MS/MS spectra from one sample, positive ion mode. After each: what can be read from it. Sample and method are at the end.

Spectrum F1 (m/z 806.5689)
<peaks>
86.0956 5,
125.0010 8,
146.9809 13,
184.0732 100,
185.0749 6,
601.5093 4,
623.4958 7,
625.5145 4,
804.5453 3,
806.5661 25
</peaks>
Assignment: Likely the lipid PC 38:6 (C46H80NO8P, [M+H]+). This scan alone may not settle the call. Retention time: 856 s.
Fragment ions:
- 806.5661 C46H81NO8P+ precursor
- 184.0732 C5H15NO4P+
- 86.0956 C5H12N+

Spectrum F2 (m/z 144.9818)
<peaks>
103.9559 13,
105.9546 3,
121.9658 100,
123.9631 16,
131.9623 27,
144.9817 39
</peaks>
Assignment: Likely inorganic or metal-containing ion. Retention time: 839 s.

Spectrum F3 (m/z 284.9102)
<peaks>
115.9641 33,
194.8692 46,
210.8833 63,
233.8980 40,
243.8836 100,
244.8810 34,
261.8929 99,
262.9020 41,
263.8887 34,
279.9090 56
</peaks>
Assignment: Likely inorganic or metal-containing ion. Retention time: 828 s.

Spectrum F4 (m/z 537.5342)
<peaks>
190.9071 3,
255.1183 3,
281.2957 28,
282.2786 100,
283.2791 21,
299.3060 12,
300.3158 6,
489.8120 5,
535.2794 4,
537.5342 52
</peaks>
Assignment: Ion C34H69N2O2+, likely [M+H]+ of C34H68N2O2; structure open. This scan alone may not settle the call. Retention time: 869 s.
Candidates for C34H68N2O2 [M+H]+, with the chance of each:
- 0.23 N-[2-(hexadecanoylamino)ethyl]hexadecanamide, CCCCCCCCCCCCCCCC(=O)NCCNC(=O)CCCCCCCCCCCCCCC
- 0.04 2-hexyl-N-[2-(2-hexyldecanoylamino)ethyl]decanamide, CCCCCCCCC(CCCCCC)C(=O)NCCNC(=O)C(CCCCCC)CCCCCCCC
- 0.73 none of these
Fragment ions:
- 537.5342 C34H69N2O2+ precursor
- 299.3060 C18H39N2O+
- 282.2786 C18H36NO+
- 281.2957 C18H37N2+

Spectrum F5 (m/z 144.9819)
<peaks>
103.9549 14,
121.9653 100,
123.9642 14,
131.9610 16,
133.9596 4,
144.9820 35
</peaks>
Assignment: Likely inorganic or metal-containing ion. Retention time: 872 s.

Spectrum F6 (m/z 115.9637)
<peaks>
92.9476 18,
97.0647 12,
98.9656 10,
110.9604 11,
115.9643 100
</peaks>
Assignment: Likely inorganic or metal-containing ion. Retention time: 865 s.

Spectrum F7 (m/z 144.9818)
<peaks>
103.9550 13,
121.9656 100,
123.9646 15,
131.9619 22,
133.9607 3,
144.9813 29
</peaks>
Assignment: Likely inorganic or metal-containing ion. Retention time: 873 s.

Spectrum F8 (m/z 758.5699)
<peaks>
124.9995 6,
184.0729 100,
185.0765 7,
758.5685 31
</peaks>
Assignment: Tentatively the lipid PC 34:2 (C42H80NO8P, [M+H]+). Retention time: 861 s.
Fragment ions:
- 758.5685 C42H81NO8P+ precursor
- 184.0729 C5H15NO4P+
- 124.9995 C2H6O4P+

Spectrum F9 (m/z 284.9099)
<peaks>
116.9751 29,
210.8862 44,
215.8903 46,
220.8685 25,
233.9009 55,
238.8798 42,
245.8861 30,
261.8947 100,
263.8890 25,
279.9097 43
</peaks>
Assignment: Likely inorganic or metal-containing ion. Retention time: 833 s.

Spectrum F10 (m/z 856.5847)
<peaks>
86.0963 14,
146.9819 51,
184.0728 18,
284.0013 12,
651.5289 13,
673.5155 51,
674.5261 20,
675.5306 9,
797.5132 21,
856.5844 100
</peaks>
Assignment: Likely the lipid PC 40:6 (C48H84NO8P, [M+Na]+). Another ion of the same compound would help confirm this. Retention time: 874 s.
Fragment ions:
- 856.5844 C48H84NNaO8P+ precursor
- 797.5132 C45H75NaO8P+
- 146.9819 C2H5NaO4P+
- 86.0963 C5H12N+

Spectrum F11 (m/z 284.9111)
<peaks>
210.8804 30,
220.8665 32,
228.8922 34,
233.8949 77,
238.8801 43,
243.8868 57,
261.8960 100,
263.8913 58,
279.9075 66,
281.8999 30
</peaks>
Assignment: Likely inorganic or metal-containing ion. Retention time: 842 s.

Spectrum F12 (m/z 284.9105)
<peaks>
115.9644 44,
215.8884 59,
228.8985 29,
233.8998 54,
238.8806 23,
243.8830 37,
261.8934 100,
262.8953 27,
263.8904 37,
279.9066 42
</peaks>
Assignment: Likely inorganic or metal-containing ion. Retention time: 843 s.

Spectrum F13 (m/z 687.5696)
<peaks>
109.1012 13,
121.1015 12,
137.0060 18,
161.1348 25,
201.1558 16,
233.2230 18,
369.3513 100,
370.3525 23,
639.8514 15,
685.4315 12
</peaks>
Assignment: Best ion formula, uncertain: C47H75O3+. Some main peaks are unassigned, so the spectrum may be mixed. Retention time: 848 s.

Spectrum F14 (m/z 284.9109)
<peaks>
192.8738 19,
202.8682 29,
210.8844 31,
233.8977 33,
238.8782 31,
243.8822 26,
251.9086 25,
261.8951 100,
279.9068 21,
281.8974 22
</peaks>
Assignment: Likely inorganic or metal-containing ion. Retention time: 840 s.

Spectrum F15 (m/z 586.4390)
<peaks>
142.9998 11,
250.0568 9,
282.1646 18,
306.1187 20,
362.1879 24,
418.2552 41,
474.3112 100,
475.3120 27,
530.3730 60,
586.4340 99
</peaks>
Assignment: Best ion formula, uncertain: C38H56N3O2+. This scan alone may not settle the call. Retention time: 831 s.
Fragment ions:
- 586.4340 C38H56N3O2+ precursor
- 530.3730 C34H48N3O2+
- 474.3112 C30H40N3O2+
- 362.1879 C22H24N3O2+

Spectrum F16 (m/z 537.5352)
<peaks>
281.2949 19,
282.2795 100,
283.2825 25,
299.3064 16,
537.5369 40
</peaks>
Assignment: Tentatively N-[2-(hexadecanoylamino)ethyl]hexadecanamide, CCCCCCCCCCCCCCCC(=O)NCCNC(=O)CCCCCCCCCCCCCCC or a related isomer (C34H68N2O2, [M+H]+). Likely class: Fatty Acyls. Retention time: 870 s.
Candidates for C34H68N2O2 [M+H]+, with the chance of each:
- 0.68 N-[2-(hexadecanoylamino)ethyl]hexadecanamide, CCCCCCCCCCCCCCCC(=O)NCCNC(=O)CCCCCCCCCCCCCCC
- 0.32 none of these
Fragment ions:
- 537.5369 C34H69N2O2+ precursor
- 299.3064 C18H39N2O+
- 282.2795 C18H36NO+
- 281.2949 C18H37N2+

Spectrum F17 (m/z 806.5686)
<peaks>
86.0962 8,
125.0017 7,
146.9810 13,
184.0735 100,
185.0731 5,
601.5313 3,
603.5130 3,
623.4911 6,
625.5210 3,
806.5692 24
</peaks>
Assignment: Ion C46H81NO8P+, likely [M+H]+ of C46H80NO8P; structure open. Likely class: Glycerophospholipids. This scan alone may not settle the call. Retention time: 857 s.
Fragment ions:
- 806.5692 C46H81NO8P+ precursor
- 184.0735 C5H15NO4P+
- 86.0962 C5H12N+

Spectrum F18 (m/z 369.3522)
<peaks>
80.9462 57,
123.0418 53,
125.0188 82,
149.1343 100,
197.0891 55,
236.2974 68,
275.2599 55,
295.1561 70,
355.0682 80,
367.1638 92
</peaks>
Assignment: Best ion formula, uncertain: C27H45+. This scan alone may not settle the call. Some main peaks are unassigned, so the spectrum may be mixed. Retention time: 856 s.

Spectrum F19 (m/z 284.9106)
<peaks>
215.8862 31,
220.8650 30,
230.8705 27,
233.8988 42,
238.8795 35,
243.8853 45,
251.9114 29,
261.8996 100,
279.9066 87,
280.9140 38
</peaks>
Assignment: Likely inorganic or metal-containing ion. Retention time: 833 s.

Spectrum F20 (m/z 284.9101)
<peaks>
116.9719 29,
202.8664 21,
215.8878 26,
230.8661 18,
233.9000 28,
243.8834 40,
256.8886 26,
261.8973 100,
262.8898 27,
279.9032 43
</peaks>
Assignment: Likely inorganic or metal-containing ion. Retention time: 834 s.

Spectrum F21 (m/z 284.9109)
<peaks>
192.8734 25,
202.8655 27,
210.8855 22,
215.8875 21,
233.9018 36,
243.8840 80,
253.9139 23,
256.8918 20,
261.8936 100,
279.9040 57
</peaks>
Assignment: Likely inorganic or metal-containing ion. Retention time: 837 s.

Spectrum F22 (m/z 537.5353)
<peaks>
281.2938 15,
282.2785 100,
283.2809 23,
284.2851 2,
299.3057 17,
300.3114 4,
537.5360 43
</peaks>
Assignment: Tentatively N-[2-(hexadecanoylamino)ethyl]hexadecanamide, CCCCCCCCCCCCCCCC(=O)NCCNC(=O)CCCCCCCCCCCCCCC or a related isomer (C34H68N2O2, [M+H]+). Likely class: Fatty Acyls. Retention time: 875 s.
Candidates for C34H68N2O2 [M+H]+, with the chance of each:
- 0.68 N-[2-(hexadecanoylamino)ethyl]hexadecanamide, CCCCCCCCCCCCCCCC(=O)NCCNC(=O)CCCCCCCCCCCCCCC
- 0.32 none of these
Fragment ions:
- 537.5360 C34H69N2O2+ precursor
- 299.3057 C18H39N2O+
- 282.2785 C18H36NO+
- 281.2938 C18H37N2+

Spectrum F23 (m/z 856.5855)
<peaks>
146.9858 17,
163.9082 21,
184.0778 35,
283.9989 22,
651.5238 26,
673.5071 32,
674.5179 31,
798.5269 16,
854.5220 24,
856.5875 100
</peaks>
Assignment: Composition C48H84NNaO8P+; not identified further. Likely class: Glycerophospholipids. Another ion of the same compound would help confirm this. Retention time: 853 s.

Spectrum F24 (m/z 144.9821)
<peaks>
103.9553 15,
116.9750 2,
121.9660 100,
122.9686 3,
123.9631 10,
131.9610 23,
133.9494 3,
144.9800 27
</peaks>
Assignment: Likely inorganic or metal-containing ion. Retention time: 840 s.

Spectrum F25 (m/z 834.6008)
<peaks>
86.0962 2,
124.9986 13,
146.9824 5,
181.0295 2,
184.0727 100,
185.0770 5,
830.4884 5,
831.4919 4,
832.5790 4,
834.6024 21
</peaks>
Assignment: Ion C48H85NO8P+, likely [M+H]+ of C48H84NO8P; structure open. Likely class: Glycerophospholipids. This scan alone may not settle the call. Retention time: 830 s.
Fragment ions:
- 834.6024 C48H85NO8P+ precursor
- 184.0727 C5H15NO4P+

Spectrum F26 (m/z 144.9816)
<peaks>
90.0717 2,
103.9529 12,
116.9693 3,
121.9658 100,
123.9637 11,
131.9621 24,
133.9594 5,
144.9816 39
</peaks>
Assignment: Likely inorganic or metal-containing ion. Retention time: 842 s.

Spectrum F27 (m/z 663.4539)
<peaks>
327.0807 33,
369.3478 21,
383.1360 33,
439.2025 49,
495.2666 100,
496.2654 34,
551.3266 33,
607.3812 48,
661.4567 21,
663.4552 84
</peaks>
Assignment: Tentatively Tris(2,4-di-tert-butylphenyl)phosphate, CC(C)(C)c1ccc(OP(=O)(Oc2ccc(C(C)(C)C)cc2C(C)(C)C)Oc2ccc(C(C)(C)C)cc2C(C)(C)C)c(C(C)(C)C)c1 or a related isomer (C42H63O4P, [M+H]+). Retention time: 837 s.

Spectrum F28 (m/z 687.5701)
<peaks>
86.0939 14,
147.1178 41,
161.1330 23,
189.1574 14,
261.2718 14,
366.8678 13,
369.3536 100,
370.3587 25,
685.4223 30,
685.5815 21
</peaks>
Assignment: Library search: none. Formula: undetermined. Retention time: 850 s.

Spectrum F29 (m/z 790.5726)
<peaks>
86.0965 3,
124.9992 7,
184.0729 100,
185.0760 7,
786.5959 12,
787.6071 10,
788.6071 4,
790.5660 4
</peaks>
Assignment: Best ion formula, uncertain: C44H82NNaO7P+. Likely class: Glycerophospholipids. Retention time: 870 s.

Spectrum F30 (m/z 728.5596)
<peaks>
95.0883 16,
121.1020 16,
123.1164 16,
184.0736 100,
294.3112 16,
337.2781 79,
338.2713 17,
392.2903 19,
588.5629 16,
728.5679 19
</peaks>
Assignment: Best ion formula, uncertain: C41H79NO7P+. Likely class: Glycerophospholipids. Retention time: 858 s.
Fragment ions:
- 392.2903 C20H43NO4P+
- 337.2781 C24H35N+•
- 184.0736 C5H15NO4P+
- 123.1164 C9H15+
- 121.1020 C9H13+

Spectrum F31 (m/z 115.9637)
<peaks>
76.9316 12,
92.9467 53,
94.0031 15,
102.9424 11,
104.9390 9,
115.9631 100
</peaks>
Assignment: Likely inorganic or metal-containing ion. Retention time: 867 s.

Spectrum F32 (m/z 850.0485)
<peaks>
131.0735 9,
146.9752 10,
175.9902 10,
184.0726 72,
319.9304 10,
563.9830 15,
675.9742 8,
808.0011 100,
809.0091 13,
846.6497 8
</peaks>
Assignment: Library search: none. Formula: undetermined. Mass differences fit C3H6 to 808.0011. Retention time: 835 s.

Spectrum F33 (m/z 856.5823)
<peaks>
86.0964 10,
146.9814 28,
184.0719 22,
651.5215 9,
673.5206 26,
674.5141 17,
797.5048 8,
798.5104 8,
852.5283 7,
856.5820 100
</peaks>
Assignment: Likely the lipid PC 40:6 (C48H84NO8P, [M+Na]+). Retention time: 873 s.
Fragment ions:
- 856.5820 C48H84NNaO8P+ precursor
- 797.5048 C45H75NaO8P+
- 673.5206 C45H69O4+
- 184.0719 C9H12O4+•
- 146.9814 C2H5NaO4P+
- 86.0964 C5H12N+

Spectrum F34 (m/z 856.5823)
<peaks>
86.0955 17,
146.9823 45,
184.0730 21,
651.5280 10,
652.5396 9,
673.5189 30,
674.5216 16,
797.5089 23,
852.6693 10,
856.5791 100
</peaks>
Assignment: Ion C48H84NNaO8P+, likely [M+Na]+ of C48H84NO8P; structure open. Likely class: Glycerophospholipids. Retention time: 872 s.
Fragment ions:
- 856.5791 C48H84NNaO8P+ precursor
- 797.5089 C45H75NaO8P+
- 146.9823 C2H5NaO4P+
- 86.0955 C5H12N+

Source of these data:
Mass spectrometer: maXis 4G
Study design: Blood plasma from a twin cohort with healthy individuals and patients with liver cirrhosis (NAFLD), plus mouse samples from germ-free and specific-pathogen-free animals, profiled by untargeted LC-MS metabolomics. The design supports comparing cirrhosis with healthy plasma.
Run type: blank
Data set: Nobel twin study blood plasma
Repository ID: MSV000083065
